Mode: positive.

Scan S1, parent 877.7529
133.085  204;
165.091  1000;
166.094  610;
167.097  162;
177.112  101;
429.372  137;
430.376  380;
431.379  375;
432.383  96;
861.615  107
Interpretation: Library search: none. No confident formula. Fragments with one fitting formula: 165.091 C10H13O2+. The spectrum may be mixed. RT 12.4 min. Collision energy 35.

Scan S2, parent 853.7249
94.857  10;
94.860  17;
95.085  17 C7H11+;
549.487  27 C35H65O4+;
571.469  27;
575.503  14 C37H67O4+;
577.517  15 C37H69O4+;
597.484  14 C37H66NaO4+;
599.501  16;
853.723  1000 C53H98NaO6+ precursor
Interpretation: Likely formula C53H98O6 ([M+Na]+, ion C53H98NaO6+). Class: Glycerolipids. This scan alone may not settle the call. Estimated probability 0.89. RT 12.4 min. Collision energy 35.

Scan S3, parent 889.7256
163.111  63 C11H15O+;
165.091  261 C10H13O2+;
179.070  116 C10H11O3+;
191.106  57 C12H15O2+;
429.372  1000 C29H49O2+;
443.351  76 C29H47O3+;
447.383  115 C29H51O3+;
461.485  44;
853.702  81 C58H93O4+ (2 H2O lost);
871.715  90 C58H95O5+ (H2O lost)
Interpretation: Ion formula probably C58H97O6+. Estimated probability 0.66. RT 12.4 min. Collision energy 35.

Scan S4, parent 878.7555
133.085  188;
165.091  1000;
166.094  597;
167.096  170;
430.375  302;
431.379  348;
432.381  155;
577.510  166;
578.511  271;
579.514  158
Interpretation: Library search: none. No confident formula. The spectrum may be mixed. RT 12.4 min. Collision energy 35.

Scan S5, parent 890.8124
165.091  459 C10H13O2+;
166.094  122;
179.070  111 C10H11O3+;
264.269  181 C18H34N+;
429.373  795 C29H49O2+;
430.376  1000;
444.358  98;
854.711  159;
855.341  91;
872.718  134
Interpretation: Composition C56H108NO6+; not identified further. Class: Glycerolipids. This scan alone may not settle the call. Estimated probability 0.94. RT 12.4 min. Collision energy 35.

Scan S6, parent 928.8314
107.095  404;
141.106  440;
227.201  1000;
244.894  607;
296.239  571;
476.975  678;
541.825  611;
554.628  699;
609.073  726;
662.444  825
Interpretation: Likely formula C59H106O6 ([M+NH4]+, ion C59H110NO6+). Some main peaks are unassigned, so the spectrum may be mixed. RT 12.4 min. Collision energy 35.

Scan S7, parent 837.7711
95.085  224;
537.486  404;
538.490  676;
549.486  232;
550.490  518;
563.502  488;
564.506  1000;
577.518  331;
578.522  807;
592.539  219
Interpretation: Composition C52H102NO6+; not identified further. What was isolated is the M+1 isotope of that ion. RT 12.4 min. Collision energy 35.

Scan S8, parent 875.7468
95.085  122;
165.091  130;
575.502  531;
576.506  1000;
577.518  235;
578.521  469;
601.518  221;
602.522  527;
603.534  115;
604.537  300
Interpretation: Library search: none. No confident formula. Fragments with one fitting formula: 165.091 C10H13O2+, 95.085 C7H11+. RT 12.4 min. Collision energy 35.

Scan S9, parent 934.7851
165.091  256 C10H13O2+;
179.070  50 C10H11O3+;
429.339  45;
429.372  1000 C29H49O2+;
443.352  96;
447.383  75 C29H51O3+;
853.706  41 C58H93O4+ (C2H11NO2 lost)
Interpretation: Tentatively Cc1c(C)c2c(c(C)c1O)CC(CC(=O)OC1Cc3c(C)c(O)c(C)c(C)c3OC1(C)CCCC(C)CCCC(C)CCCC(C)C)C(C)(CCCC(C)CCCC(C)CCCC(C)C)O2 or a related isomer (C60H100O6, [M+NH4]+). Class: Prenol lipids. Estimated probability 0.51. RT 12.4 min. Collision energy 35.
Structure candidates for C60H100O6 [M+NH4]+, most likely first: 0.45 Cc1c(C)c2c(c(C)c1O)CC(CC(=O)OC1Cc3c(C)c(O)c(C)c(C)c3OC1(C)CCCC(C)CCCC(C)CCCC(C)C)C(C)(CCCC(C)CCCC(C)CCCC(C)C)O2; 0.55 not listed

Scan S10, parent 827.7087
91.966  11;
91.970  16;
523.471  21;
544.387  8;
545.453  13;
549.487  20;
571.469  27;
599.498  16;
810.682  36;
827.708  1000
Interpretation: Ion formula probably C51H96NaO6+. RT 12.4 min. Collision energy 35.

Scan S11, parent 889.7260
163.111  42 C11H15O+;
165.090  301 C10H13O2+;
177.090  42 C11H13O2+;
179.070  76 C10H11O3+;
205.121  47 C13H17O2+;
429.372  1000 C29H49O2+;
443.351  103 C29H47O3+;
447.383  108 C29H51O3+;
853.705  71 C58H93O4+ (2 H2O lost);
871.715  91 C58H95O5+ (H2O lost)
Interpretation: Ion formula probably C58H97O6+. Estimated probability 0.66. RT 12.4 min. Collision energy 35.

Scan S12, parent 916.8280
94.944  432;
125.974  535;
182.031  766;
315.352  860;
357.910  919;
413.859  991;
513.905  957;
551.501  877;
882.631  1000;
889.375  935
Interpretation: Ion formula probably C58H110NO6+. This scan alone may not settle the call. Some main peaks are unassigned, so the spectrum may be mixed. RT 12.5 min. Collision energy 35.

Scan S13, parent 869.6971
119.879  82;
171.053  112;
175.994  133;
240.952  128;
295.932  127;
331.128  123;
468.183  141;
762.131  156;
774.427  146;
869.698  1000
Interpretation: Composition C53H98KO6+; not identified further. Another ion of the same compound would help confirm this. RT 12.5 min. Collision energy 35.

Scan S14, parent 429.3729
135.089  142;
165.091  1000 C10H13O2+;
205.122  194 C13H17O2+;
248.926  153;
277.819  195;
429.373  774 C29H49O2+ precursor
Interpretation: Ion formula probably C29H49O2+. This scan alone may not settle the call. Estimated probability 0.81. RT 12.5 min. Collision energy 35.

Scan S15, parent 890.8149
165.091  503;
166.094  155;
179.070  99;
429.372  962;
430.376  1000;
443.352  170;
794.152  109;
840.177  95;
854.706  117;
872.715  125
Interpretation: Composition C56H108NO6+; not identified further. This scan alone may not settle the call. The spectrum may be mixed. RT 12.5 min. Collision energy 35.

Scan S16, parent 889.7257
165.091  360 C10H13O2+;
205.122  55 C13H17O2+;
364.393  88;
429.372  1000 C29H49O2+;
443.350  150 C29H47O3+;
447.385  92;
457.119  46;
590.523  87;
603.533  46 C39H71O4+;
871.713  86 C58H95O5+ (H2O lost)
Interpretation: Ion formula probably C58H97O6+. Estimated probability 0.66. RT 12.5 min. Collision energy 35.

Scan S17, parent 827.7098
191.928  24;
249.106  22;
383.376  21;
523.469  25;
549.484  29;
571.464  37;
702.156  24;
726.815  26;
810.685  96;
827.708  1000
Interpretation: Ion formula probably C53H95O6+. This scan alone may not settle the call. RT 12.5 min. Collision energy 35.

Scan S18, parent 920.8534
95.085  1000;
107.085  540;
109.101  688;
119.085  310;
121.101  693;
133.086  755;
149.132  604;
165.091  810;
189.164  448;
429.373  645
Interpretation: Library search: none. No confident formula. Fragments with one fitting formula: 165.091 C10H13O2+, 149.132 C11H17+, 121.101 C9H13+, 119.085 C9H11+, 109.101 C8H13+, 107.085 C8H11+, 95.085 C7H11+. RT 12.5 min. Collision energy 35.

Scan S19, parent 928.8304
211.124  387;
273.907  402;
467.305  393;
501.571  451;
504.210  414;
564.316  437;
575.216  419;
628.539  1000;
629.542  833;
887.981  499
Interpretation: Ion formula probably C59H110NO6+. RT 12.5 min. Collision energy 35.

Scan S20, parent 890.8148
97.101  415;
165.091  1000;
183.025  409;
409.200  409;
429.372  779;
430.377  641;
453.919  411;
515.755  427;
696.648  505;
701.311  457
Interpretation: Ion formula probably C56H108NO6+. RT 12.5 min. Collision energy 35.

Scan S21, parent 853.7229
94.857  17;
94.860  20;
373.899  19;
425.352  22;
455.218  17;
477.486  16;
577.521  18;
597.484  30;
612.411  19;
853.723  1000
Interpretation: Composition C53H98NaO6+; not identified further. Another ion of the same compound would help confirm this. RT 12.5 min. Collision energy 35.

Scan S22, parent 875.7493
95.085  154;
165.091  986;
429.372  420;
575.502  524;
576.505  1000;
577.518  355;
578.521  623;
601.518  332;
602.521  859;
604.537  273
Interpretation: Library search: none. No confident formula. Fragments with one fitting formula: 165.091 C10H13O2+, 95.085 C7H11+. The spectrum may be mixed. RT 12.5 min. Collision energy 35.

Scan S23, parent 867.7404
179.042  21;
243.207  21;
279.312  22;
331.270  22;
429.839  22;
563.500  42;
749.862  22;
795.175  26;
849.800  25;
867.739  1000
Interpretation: Ion formula probably C56H99O6+. This scan alone may not settle the call. RT 12.5 min. Collision energy 35.

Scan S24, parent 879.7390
133.085  61;
177.111  31;
577.517  32 C37H69O4+;
578.520  49;
579.527  49;
580.533  40;
597.484  33;
605.549  24 C39H73O4+;
606.551  30;
879.739  1000 C55H100NaO6+ precursor
Interpretation: Likely formula C55H100O6 ([M+Na]+, ion C55H100NaO6+). Class: Glycerolipids. This scan alone may not settle the call. Estimated probability 0.91. The spectrum may be mixed. RT 12.6 min. Collision energy 35.

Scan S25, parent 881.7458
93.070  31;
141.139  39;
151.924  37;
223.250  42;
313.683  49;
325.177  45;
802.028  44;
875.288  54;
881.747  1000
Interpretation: Ion formula probably C55H100NaO6+. What was isolated is the M+2 isotope of that ion. RT 12.6 min. Collision energy 35.

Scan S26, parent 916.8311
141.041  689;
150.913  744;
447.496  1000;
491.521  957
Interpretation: Ion formula probably C58H110NO6+. RT 12.6 min. Collision energy 35.

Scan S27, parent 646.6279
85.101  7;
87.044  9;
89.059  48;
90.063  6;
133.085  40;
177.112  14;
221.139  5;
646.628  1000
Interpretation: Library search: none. No confident formula. Fragments with one fitting formula: 89.059 C4H9O2+, 87.044 C4H7O2+, 85.101 C6H13+. Possible markers: 89.059 (polyethylene glycol unit). RT 12.6 min. Collision energy 35.

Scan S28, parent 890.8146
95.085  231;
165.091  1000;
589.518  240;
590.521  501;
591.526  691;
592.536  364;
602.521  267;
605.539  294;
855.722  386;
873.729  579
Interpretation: Ion formula probably C56H108NO6+. RT 12.6 min. Collision energy 35.

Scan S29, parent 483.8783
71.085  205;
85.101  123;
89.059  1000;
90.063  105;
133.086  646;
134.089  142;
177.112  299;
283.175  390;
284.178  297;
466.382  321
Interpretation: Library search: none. No confident formula. Fragments with one fitting formula: 89.059 C4H9O2+, 85.101 C6H13+, 71.085 C5H11+. Possible markers: 89.059 (polyethylene glycol unit). The spectrum may be mixed. RT 12.6 min. Collision energy 35.

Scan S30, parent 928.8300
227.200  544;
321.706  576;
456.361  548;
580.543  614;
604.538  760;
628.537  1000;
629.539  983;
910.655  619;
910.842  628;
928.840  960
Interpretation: Composition C59H110NO6+; not identified further. RT 12.6 min. Collision energy 35.

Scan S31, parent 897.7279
203.067  45 C7H16KO4+;
451.355  102;
469.365  1000;
469.413  75;
897.725  81 C55H102KO6+ precursor
Interpretation: Ion formula probably C55H102KO6+. RT 12.6 min. Collision energy 35.

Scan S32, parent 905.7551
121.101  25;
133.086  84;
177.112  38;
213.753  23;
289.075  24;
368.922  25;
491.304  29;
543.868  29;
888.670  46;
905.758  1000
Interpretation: Ion formula probably C59H101O6+. This scan alone may not settle the call. The spectrum may be mixed. RT 12.6 min. Collision energy 35.

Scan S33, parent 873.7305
95.085  67 C7H11+;
165.091  1000 C10H13O2+;
205.122  216 C13H17O2+;
371.293  127 C25H39O2+;
416.365  97;
427.357  738 C29H47O2+;
429.373  556 C29H49O2+;
471.233  84;
549.430  414 C37H57O3+;
873.735  229 C58H97O5+ precursor
Interpretation: Ion formula probably C58H97O5+. Estimated probability 0.57. RT 12.6 min. Collision energy 35.

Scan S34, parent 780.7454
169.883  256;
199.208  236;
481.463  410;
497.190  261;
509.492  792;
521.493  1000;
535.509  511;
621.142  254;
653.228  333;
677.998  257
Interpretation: Ion formula probably C49H98NO5+. This scan alone may not settle the call. RT 12.6 min. Collision energy 35.

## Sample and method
Sample origin: Homo sapiens
MS platform: Obitrap ID-X Tribrid
Sample: material: tibial bone; method: reversed-phase C18, positive ESI, lipidomics; clinical group: deceased body donor; time: 219 days post-mortem; decomposition stage: Skeletonised
Data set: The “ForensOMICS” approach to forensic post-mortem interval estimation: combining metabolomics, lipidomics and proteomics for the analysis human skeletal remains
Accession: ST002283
